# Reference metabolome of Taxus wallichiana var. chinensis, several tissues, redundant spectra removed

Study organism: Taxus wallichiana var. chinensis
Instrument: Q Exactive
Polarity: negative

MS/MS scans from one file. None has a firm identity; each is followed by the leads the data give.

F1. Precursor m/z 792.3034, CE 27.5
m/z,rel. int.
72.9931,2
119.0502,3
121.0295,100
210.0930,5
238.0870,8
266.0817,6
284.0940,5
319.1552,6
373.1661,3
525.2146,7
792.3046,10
Ion formula probably C45H46NO12-. Confidence 0.81.
Assigned peaks: 121.0295 C7H5O2-; 210.0930 C14H12NO-; 238.0870 C15H12NO2-; 266.0817 C16H12NO3-; 284.0940 C16H14NO4-; 319.1552 C18H23O5-; 525.2146 C29H33O9-; 792.3046 C45H46NO12- precursor
Candidates for C45H47NO12 [M-H]-, with the chance of each: CC(=O)OC12COC1CC(O)C1(C)C(=O)C(C)C3=C(C)C4(OC(=O)C(O)C(NC(=O)c5ccccc5)c5ccccc5)CC(O)(C(OC(=O)c5ccccc5)C21)C34C 0.17; C=C1C2=CC(=O)C3(C)C(O)CC4OCC4(OC(C)=O)C3C(OC(=O)c3ccccc3)C(O)(CC1OC(=O)C(O)C(NC(=O)c1ccccc1)c1ccccc1)C2(C)C 0.14; none of these 0.69

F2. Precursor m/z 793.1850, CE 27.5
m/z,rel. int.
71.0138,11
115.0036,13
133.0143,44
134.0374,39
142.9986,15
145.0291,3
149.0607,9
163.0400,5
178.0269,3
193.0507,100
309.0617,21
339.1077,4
Low-mass fragments fit 142.9986 C5H3O5-, 115.0036 C4H3O4-, 71.0138 C3H3O2-.

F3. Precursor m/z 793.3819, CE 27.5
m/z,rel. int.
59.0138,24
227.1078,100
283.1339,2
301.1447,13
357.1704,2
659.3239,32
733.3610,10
Ion formula probably C44H57O13-. Confidence 0.66.
Assigned peaks: 59.0138 C2H3O2-; 227.1078 C15H15O2-; 301.1447 C18H21O4-; 659.3239 C39H47O9-; 733.3610 C42H53O11- (loss of C2H4O2)
Candidates for C42H54O11 [M+CH3COO]-, with the chance of each: CC(C)(c1ccc(OCC(O)CO)cc1)c1ccc(OCC(O)COC(CO)COc2ccc(C(C)(C)c3ccc(OCC(O)CO)cc3)cc2)cc1 0.43; none of these 0.57

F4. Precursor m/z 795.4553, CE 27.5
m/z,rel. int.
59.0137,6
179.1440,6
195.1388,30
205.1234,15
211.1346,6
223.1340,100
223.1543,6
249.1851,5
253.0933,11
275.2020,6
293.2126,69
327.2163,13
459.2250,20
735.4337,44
Ion formula probably C42H67O14-. Confidence 0.63.
Assigned peaks: 59.0137 C2H3O2-; 179.1440 C12H19O-; 195.1388 C12H19O2-; 205.1234 C13H17O2-; 211.1346 C12H19O3-; 223.1340 C13H19O3-; 223.1543 C10H23O5-; 253.0933 C9H17O8-; 275.2020 C18H27O2-; 293.2126 C18H29O3-; 459.2250 C22H35O10-; 735.4337 C40H63O12- (loss of C2H4O2)

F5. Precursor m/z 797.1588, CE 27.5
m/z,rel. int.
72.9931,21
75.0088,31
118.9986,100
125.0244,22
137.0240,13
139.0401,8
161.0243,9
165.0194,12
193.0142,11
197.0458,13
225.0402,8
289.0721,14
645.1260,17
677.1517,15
Low-mass fragments fit 139.0401 C7H7O3-, 125.0244 C6H5O3-, 75.0088 C2H3O3-, 72.9931 C2HO3-.

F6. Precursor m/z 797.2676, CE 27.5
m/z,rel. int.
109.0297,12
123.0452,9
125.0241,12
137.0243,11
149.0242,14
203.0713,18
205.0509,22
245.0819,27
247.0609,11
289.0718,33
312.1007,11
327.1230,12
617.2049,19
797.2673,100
Precursor loses C6H12O6 to 617.2049. Low-mass fragments fit 149.0242 C8H5O3-, 125.0241 C6H5O3-, 123.0452 C7H7O2-, 109.0297 C6H5O2-.

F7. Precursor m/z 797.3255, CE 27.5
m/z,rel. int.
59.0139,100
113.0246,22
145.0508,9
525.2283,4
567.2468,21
Low-mass fragments fit 145.0508 C6H9O4-, 113.0246 C5H5O3-, 59.0139 C2H3O2-.

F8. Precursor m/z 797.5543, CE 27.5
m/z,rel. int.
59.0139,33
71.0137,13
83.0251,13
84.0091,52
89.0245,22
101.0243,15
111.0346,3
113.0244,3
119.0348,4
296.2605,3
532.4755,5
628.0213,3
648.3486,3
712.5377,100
Low-mass fragments fit 101.0243 C4H5O3-, 89.0245 C3H5O3-, 84.0091 C3H2NO2-, 83.0251 C3H3N2O-, 71.0137 C3H3O2-, 59.0139 C2H3O2-.

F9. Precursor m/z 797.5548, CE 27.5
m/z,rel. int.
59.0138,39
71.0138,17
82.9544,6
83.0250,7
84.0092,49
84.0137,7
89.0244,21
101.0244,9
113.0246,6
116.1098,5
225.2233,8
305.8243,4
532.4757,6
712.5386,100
Low-mass fragments fit 113.0246 C5H5O3-, 101.0244 C4H5O3-, 89.0244 C3H5O3-, 84.0092 C3H2NO2-, 83.0250 C3H3N2O-, 71.0138 C3H3O2-, 59.0138 C2H3O2-.

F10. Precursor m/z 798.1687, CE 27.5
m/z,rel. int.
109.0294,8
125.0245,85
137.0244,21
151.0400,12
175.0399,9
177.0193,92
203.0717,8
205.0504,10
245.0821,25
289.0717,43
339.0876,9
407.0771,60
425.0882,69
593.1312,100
Low-mass fragments fit 125.0245 C6H5O3-, 109.0294 C6H5O2-.

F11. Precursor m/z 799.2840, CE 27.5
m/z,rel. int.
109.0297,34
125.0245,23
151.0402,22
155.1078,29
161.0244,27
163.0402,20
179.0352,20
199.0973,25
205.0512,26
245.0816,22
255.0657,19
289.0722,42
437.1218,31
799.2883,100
Low-mass fragments fit 155.1078 C9H15O2-, 125.0245 C6H5O3-, 109.0297 C6H5O2-.

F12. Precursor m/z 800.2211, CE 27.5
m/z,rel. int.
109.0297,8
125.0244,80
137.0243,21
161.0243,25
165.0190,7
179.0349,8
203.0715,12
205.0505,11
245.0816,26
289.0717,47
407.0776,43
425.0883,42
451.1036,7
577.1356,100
Low-mass fragments fit 165.0190 C8H5O4-, 125.0244 C6H5O3-, 109.0297 C6H5O2-.

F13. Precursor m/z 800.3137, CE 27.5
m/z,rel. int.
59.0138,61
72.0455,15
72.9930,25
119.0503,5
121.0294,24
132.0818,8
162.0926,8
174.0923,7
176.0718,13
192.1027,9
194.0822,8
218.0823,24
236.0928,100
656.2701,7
Low-mass fragments fit 132.0818 C9H10N-, 72.9930 C2HO3-, 72.0455 C3H6NO-, 59.0138 C2H3O2-.

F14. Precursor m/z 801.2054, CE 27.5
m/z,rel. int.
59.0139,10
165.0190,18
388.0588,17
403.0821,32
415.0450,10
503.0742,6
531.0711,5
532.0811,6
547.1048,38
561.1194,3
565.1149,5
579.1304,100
Low-mass fragments fit 165.0190 C8H5O4-, 59.0139 C2H3O2-.

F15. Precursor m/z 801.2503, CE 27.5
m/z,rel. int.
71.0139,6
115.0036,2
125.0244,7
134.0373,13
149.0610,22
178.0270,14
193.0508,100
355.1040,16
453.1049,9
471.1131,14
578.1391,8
Low-mass fragments fit 125.0244 C6H5O3-, 71.0139 C3H3O2-.

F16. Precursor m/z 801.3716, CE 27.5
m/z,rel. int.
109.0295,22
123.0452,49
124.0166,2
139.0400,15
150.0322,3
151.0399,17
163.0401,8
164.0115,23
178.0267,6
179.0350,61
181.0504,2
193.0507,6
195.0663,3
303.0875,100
Low-mass fragments fit 151.0399 C8H7O3-, 139.0400 C7H7O3-, 123.0452 C7H7O2-, 109.0295 C6H5O2-.

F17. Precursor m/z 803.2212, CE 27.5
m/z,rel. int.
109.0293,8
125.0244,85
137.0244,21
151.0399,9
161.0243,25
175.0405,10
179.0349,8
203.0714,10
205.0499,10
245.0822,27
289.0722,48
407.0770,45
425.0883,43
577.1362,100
Low-mass fragments fit 151.0399 C8H7O3-, 125.0244 C6H5O3-, 109.0293 C6H5O2-.

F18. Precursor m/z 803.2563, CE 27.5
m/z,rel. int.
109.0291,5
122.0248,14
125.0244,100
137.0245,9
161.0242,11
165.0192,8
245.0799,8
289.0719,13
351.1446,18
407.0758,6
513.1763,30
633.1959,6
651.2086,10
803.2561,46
Low-mass fragments fit 125.0244 C6H5O3-, 109.0291 C6H5O2-.

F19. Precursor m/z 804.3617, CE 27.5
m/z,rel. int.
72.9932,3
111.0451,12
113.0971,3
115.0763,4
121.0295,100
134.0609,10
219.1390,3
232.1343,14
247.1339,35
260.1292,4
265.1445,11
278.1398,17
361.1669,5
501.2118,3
Low-mass fragments fit 134.0609 C8H8NO-, 111.0451 C6H7O2-.

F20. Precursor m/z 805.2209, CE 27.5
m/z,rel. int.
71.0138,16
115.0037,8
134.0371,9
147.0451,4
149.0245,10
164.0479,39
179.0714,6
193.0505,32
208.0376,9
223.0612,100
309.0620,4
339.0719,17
Low-mass fragments fit 115.0037 C4H3O4-, 71.0138 C3H3O2-.

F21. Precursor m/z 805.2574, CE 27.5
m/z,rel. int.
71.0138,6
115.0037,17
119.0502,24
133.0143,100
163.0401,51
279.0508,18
Low-mass fragments fit 115.0037 C4H3O4-, 71.0138 C3H3O2-.

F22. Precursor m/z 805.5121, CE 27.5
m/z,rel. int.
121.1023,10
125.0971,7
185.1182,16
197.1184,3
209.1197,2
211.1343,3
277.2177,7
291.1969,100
Low-mass fragments fit 125.0971 C8H13O-, 121.1023 C9H13-.

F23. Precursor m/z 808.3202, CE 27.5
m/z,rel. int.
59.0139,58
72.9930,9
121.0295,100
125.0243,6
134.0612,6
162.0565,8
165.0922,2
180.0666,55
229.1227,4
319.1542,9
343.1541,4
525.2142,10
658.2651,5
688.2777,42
Low-mass fragments fit 125.0243 C6H5O3-, 72.9930 C2HO3-, 59.0139 C2H3O2-.

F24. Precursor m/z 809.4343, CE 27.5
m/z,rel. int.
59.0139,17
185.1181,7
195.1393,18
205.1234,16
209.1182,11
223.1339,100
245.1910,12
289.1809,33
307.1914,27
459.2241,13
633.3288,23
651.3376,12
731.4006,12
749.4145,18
Ion formula probably C42H65O15-. Confidence 0.81.
Assigned peaks: 59.0139 C2H3O2-; 185.1181 C10H17O3-; 195.1393 C12H19O2-; 205.1234 C13H17O2-; 209.1182 C12H17O3-; 223.1339 C13H19O3-; 245.1910 C17H25O-; 289.1809 C18H25O3-; 307.1914 C18H27O4-; 459.2241 C22H35O10-; 633.3288 C34H49O11-; 651.3376 C34H51O12-; 731.4006 C40H59O12- (loss of C2H6O3); 749.4145 C40H61O13- (loss of C2H4O2)

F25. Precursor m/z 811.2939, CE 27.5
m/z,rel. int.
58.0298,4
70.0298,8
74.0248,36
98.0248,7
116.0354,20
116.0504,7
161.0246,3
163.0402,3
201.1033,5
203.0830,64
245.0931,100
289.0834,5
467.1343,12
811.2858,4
Low-mass fragments fit 116.0504 C8H6N-, 116.0354 C4H6NO3-, 98.0248 C4H4NO2-, 74.0248 C2H4NO2-, 70.0298 C3H4NO-.

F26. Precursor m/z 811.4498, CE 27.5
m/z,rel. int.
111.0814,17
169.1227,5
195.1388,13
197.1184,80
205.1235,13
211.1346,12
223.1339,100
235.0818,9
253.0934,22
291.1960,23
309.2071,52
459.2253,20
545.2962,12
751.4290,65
Precursor loses C2H4O2 to 751.4290. Low-mass fragments fit 111.0814 C7H11O-.

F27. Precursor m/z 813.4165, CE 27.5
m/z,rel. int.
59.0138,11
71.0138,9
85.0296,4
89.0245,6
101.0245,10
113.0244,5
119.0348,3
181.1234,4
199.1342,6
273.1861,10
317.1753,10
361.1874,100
Low-mass fragments fit 101.0245 C4H5O3-, 89.0245 C3H5O3-, 71.0138 C3H3O2-, 59.0138 C2H3O2-.

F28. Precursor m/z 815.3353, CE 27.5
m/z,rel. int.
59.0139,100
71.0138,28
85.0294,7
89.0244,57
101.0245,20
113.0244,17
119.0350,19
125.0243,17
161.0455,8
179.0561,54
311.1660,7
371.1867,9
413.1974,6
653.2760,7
C38H55O19-; most likely C38H56O19 as [M-H]-. No structure assigned. Confidence 0.80.
Assigned peaks: 59.0139 C2H3O2-; 71.0138 C3H3O2-; 85.0294 C4H5O2-; 89.0244 C3H5O3-; 101.0245 C4H5O3-; 113.0244 C5H5O3-; 119.0350 C4H7O4-; 125.0243 C6H5O3-; 161.0455 C6H9O5-; 179.0561 C6H11O6-; 311.1660 C20H23O3-; 371.1867 C22H27O5-; 413.1974 C24H29O6-

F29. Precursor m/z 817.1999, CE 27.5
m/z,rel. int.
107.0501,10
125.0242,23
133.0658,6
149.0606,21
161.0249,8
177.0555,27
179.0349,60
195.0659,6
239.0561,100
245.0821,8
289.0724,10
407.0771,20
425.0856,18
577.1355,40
Low-mass fragments fit 125.0242 C6H5O3-, 107.0501 C7H7O-.
